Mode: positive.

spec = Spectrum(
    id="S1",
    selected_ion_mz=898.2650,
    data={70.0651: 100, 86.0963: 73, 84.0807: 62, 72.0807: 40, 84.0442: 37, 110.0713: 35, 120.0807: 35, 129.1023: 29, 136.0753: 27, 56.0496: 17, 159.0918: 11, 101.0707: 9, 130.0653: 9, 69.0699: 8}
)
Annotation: Low-mass fragments fit 159.0918 C10H11N2+, 136.0753 C8H10NO+, 130.0653 C9H8N+, 129.1023 C6H13N2O+, 120.0807 C8H10N+, 110.0713 C5H8N3+, 101.0707 C4H9N2O+, 86.0963 C5H12N+, 84.0807 C5H10N+, 84.0442 C4H6NO+, 72.0807 C4H10N+, 70.0651 C4H8N+, 69.0699 C5H9+, 56.0496 C3H6N+. tR 5.0 min.

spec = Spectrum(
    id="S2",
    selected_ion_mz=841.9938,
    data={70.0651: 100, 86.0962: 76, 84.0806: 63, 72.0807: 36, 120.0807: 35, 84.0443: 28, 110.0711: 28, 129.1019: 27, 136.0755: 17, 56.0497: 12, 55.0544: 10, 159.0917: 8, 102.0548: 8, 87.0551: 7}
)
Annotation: Low-mass fragments fit 159.0917 C10H11N2+, 136.0755 C8H10NO+, 129.1019 C6H13N2O+, 120.0807 C8H10N+, 110.0711 C5H8N3+, 102.0548 C4H8NO2+, 87.0551 C3H7N2O+, 86.0962 C5H12N+, 84.0806 C5H10N+, 84.0443 C4H6NO+, 72.0807 C4H10N+, 70.0651 C4H8N+, 56.0497 C3H6N+, 55.0544 C4H7+. tR 5.1 min.

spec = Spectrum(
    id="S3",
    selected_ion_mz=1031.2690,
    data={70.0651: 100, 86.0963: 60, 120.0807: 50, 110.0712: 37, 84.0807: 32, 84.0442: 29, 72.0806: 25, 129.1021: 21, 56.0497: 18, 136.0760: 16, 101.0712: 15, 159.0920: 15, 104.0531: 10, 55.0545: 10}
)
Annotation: Low-mass fragments fit 159.0920 C10H11N2+, 136.0760 C8H10NO+, 129.1021 C6H13N2O+, 120.0807 C8H10N+, 110.0712 C5H8N3+, 101.0712 C4H9N2O+, 86.0963 C5H12N+, 84.0807 C5H10N+, 84.0442 C4H6NO+, 72.0806 C4H10N+, 70.0651 C4H8N+, 56.0497 C3H6N+, 55.0545 C4H7+. tR 5.1 min.

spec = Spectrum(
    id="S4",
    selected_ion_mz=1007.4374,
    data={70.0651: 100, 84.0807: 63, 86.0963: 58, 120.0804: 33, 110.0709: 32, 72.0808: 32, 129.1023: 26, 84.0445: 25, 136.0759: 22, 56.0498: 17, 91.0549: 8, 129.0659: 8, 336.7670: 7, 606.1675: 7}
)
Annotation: Low-mass fragments fit 136.0759 C8H10NO+, 129.1023 C6H13N2O+, 129.0659 C5H9N2O2+, 120.0804 C8H10N+, 110.0709 C5H8N3+, 86.0963 C5H12N+, 84.0807 C5H10N+, 84.0445 C4H6NO+, 72.0808 C4H10N+, 70.0651 C4H8N+, 56.0498 C3H6N+. tR 5.1 min.

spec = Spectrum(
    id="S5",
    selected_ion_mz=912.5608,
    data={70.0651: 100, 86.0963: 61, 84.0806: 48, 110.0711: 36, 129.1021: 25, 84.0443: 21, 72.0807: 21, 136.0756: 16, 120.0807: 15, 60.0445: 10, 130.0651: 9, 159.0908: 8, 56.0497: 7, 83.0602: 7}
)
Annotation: Low-mass fragments fit 136.0756 C8H10NO+, 130.0651 C9H8N+, 129.1021 C6H13N2O+, 120.0807 C8H10N+, 110.0711 C5H8N3+, 86.0963 C5H12N+, 84.0806 C5H10N+, 84.0443 C4H6NO+, 83.0602 C4H7N2+, 72.0807 C4H10N+, 70.0651 C4H8N+, 60.0445 C2H6NO+, 56.0497 C3H6N+. tR 5.1 min.

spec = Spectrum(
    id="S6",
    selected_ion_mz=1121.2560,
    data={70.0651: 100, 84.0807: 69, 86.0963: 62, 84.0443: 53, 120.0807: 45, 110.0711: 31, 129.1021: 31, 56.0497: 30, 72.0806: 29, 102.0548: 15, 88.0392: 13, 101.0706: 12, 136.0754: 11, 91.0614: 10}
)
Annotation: Low-mass fragments fit 136.0754 C8H10NO+, 129.1021 C6H13N2O+, 120.0807 C8H10N+, 110.0711 C5H8N3+, 102.0548 C4H8NO2+, 101.0706 C4H9N2O+, 88.0392 C3H6NO2+, 86.0963 C5H12N+, 84.0807 C5H10N+, 84.0443 C4H6NO+, 72.0806 C4H10N+, 70.0651 C4H8N+, 56.0497 C3H6N+. tR 5.1 min.

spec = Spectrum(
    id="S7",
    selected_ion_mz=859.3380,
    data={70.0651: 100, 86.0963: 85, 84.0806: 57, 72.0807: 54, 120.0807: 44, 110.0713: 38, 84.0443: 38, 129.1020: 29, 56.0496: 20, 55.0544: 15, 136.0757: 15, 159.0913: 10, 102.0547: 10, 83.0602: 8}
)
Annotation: Low-mass fragments fit 159.0913 C10H11N2+, 136.0757 C8H10NO+, 129.1020 C6H13N2O+, 120.0807 C8H10N+, 110.0713 C5H8N3+, 102.0547 C4H8NO2+, 86.0963 C5H12N+, 84.0806 C5H10N+, 84.0443 C4H6NO+, 83.0602 C4H7N2+, 72.0807 C4H10N+, 70.0651 C4H8N+, 56.0496 C3H6N+, 55.0544 C4H7+. tR 5.1 min.

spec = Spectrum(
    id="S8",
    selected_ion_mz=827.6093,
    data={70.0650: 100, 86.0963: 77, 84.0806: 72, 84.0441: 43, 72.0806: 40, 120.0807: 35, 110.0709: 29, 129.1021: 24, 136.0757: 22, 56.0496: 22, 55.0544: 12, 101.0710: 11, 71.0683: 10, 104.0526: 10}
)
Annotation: Low-mass fragments fit 136.0757 C8H10NO+, 129.1021 C6H13N2O+, 120.0807 C8H10N+, 110.0709 C5H8N3+, 101.0710 C4H9N2O+, 86.0963 C5H12N+, 84.0806 C5H10N+, 84.0441 C4H6NO+, 72.0806 C4H10N+, 70.0650 C4H8N+, 56.0496 C3H6N+, 55.0544 C4H7+. tR 5.1 min.

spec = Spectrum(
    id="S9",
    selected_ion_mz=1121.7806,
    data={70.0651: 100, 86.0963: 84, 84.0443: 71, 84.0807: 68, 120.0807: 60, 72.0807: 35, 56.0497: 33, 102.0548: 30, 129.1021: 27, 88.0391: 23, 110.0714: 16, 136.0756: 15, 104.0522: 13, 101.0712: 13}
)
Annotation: Low-mass fragments fit 136.0756 C8H10NO+, 129.1021 C6H13N2O+, 120.0807 C8H10N+, 110.0714 C5H8N3+, 102.0548 C4H8NO2+, 101.0712 C4H9N2O+, 88.0391 C3H6NO2+, 86.0963 C5H12N+, 84.0807 C5H10N+, 84.0443 C4H6NO+, 72.0807 C4H10N+, 70.0651 C4H8N+, 56.0497 C3H6N+. tR 5.2 min.

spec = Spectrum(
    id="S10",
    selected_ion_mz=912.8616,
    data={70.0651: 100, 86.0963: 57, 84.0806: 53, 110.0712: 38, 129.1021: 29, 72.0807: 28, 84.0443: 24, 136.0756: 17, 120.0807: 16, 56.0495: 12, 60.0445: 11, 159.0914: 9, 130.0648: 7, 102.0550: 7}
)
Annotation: Low-mass fragments fit 159.0914 C10H11N2+, 136.0756 C8H10NO+, 130.0648 C9H8N+, 129.1021 C6H13N2O+, 120.0807 C8H10N+, 110.0712 C5H8N3+, 102.0550 C4H8NO2+, 86.0963 C5H12N+, 84.0806 C5H10N+, 84.0443 C4H6NO+, 72.0807 C4H10N+, 70.0651 C4H8N+, 60.0445 C2H6NO+, 56.0495 C3H6N+. tR 5.2 min.

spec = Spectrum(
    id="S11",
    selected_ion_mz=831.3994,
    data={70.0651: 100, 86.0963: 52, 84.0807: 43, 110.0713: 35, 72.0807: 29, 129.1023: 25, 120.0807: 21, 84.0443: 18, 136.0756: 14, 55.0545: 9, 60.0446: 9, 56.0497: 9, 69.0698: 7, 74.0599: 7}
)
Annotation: Low-mass fragments fit 136.0756 C8H10NO+, 129.1023 C6H13N2O+, 120.0807 C8H10N+, 110.0713 C5H8N3+, 86.0963 C5H12N+, 84.0807 C5H10N+, 84.0443 C4H6NO+, 74.0599 C3H8NO+, 72.0807 C4H10N+, 70.0651 C4H8N+, 69.0698 C5H9+, 60.0446 C2H6NO+, 56.0497 C3H6N+, 55.0545 C4H7+. tR 5.3 min.

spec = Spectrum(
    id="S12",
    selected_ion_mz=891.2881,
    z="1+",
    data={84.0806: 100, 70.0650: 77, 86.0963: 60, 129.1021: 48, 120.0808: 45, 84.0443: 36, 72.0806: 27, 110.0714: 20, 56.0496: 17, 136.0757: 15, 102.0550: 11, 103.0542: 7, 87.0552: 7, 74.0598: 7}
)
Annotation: Low-mass fragments fit 136.0757 C8H10NO+, 129.1021 C6H13N2O+, 120.0808 C8H10N+, 110.0714 C5H8N3+, 103.0542 C8H7+, 102.0550 C4H8NO2+, 87.0552 C3H7N2O+, 86.0963 C5H12N+, 84.0806 C5H10N+, 84.0443 C4H6NO+, 74.0598 C3H8NO+, 72.0806 C4H10N+, 70.0650 C4H8N+, 56.0496 C3H6N+. tR 5.3 min.

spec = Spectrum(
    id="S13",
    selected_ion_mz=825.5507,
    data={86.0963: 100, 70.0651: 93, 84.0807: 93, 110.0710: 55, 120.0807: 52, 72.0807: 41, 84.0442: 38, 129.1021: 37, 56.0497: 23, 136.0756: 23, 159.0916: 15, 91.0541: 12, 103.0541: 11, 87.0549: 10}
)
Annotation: Low-mass fragments fit 159.0916 C10H11N2+, 136.0756 C8H10NO+, 129.1021 C6H13N2O+, 120.0807 C8H10N+, 110.0710 C5H8N3+, 103.0541 C8H7+, 91.0541 C7H7+, 87.0549 C3H7N2O+, 86.0963 C5H12N+, 84.0807 C5H10N+, 84.0442 C4H6NO+, 72.0807 C4H10N+, 70.0651 C4H8N+, 56.0497 C3H6N+. tR 5.3 min.

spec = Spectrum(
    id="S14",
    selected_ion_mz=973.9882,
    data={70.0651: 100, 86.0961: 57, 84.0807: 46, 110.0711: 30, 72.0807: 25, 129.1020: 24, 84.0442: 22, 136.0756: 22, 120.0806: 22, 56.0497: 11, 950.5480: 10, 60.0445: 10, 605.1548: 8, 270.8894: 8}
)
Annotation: Low-mass fragments fit 136.0756 C8H10NO+, 129.1020 C6H13N2O+, 120.0806 C8H10N+, 110.0711 C5H8N3+, 86.0961 C5H12N+, 84.0807 C5H10N+, 84.0442 C4H6NO+, 72.0807 C4H10N+, 70.0651 C4H8N+, 60.0445 C2H6NO+, 56.0497 C3H6N+. tR 5.4 min.

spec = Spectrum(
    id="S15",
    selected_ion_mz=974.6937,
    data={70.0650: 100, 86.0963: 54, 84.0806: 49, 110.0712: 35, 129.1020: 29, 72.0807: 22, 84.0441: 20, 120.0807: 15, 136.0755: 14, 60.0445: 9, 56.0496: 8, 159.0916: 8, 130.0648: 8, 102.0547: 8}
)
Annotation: Low-mass fragments fit 159.0916 C10H11N2+, 136.0755 C8H10NO+, 130.0648 C9H8N+, 129.1020 C6H13N2O+, 120.0807 C8H10N+, 110.0712 C5H8N3+, 102.0547 C4H8NO2+, 86.0963 C5H12N+, 84.0806 C5H10N+, 84.0441 C4H6NO+, 72.0807 C4H10N+, 70.0650 C4H8N+, 60.0445 C2H6NO+, 56.0496 C3H6N+. tR 5.4 min.

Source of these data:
Species: Mus musculus
Instrument: Q Exactive
Extract: 70% methanol
Material: feces
Genotype: wild type
Study: BAAT knockout mouse metabolome
Tags: Mouse, bile acid, BAAT
MassIVE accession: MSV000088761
